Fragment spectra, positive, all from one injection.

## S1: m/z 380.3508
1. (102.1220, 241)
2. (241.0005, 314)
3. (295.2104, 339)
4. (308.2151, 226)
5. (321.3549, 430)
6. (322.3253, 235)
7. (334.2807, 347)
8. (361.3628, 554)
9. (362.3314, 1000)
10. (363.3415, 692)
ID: Ion formula probably C22H47NNaO2+. This ion alone may not settle the call. Much of the strong signal is not assigned to this ion. RT = 1929 s

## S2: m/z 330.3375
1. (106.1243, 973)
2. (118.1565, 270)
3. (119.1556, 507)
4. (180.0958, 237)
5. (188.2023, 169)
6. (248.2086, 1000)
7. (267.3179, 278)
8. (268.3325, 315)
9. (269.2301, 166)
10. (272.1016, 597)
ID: Ion formula probably C20H44NO2+. Much of the strong signal is not assigned to this ion. RT = 1931 s

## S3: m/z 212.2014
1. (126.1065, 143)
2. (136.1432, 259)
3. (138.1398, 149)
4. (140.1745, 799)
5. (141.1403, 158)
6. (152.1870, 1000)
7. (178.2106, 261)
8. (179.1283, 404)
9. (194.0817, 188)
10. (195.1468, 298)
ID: Ion formula probably C13H26NO+. A better scan would help confirm this. Much of the strong signal is not assigned to this ion. RT = 1931 s

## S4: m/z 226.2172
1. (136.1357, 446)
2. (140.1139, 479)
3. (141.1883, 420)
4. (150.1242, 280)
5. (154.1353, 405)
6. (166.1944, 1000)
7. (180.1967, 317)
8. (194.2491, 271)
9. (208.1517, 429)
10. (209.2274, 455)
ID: Ion formula probably C14H28NO+. A better scan would help confirm this. Much of the strong signal is not assigned to this ion. RT = 1932 s

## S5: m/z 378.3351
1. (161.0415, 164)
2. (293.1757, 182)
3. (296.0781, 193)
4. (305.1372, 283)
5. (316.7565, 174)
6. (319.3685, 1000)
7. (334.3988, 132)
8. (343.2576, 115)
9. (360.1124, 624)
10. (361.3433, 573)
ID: Composition C22H45NNaO2+; not identified further. This ion alone may not settle the call. Much of the strong signal is not assigned to this ion. RT = 1934 s

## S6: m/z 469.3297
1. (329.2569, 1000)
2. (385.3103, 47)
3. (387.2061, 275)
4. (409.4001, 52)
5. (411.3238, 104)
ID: Ion formula probably C28H46NaO4+. A better scan would help confirm this. Much of the strong signal is not assigned to this ion. RT = 1936 s

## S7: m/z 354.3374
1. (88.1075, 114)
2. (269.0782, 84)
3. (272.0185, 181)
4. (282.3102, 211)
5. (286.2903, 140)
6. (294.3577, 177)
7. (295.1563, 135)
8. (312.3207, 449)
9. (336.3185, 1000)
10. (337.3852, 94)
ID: Ion formula probably C22H44NO2+. A better scan would help confirm this. Much of the strong signal is not assigned to this ion. RT = 1937 s

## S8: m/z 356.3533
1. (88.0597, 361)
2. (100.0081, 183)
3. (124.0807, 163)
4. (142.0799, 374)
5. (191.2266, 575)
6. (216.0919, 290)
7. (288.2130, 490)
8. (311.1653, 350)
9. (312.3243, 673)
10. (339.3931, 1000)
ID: Ion formula probably C22H46NO2+. Much of the strong signal is not assigned to this ion. RT = 1938 s

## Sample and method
Sample origin: Homo sapiens
Acquired on: LTQ Orbitrap Velos
Run details: treatment: viral protein orf9b plasmid; strain: HEK293T; time: 48 h; material: cells
Project: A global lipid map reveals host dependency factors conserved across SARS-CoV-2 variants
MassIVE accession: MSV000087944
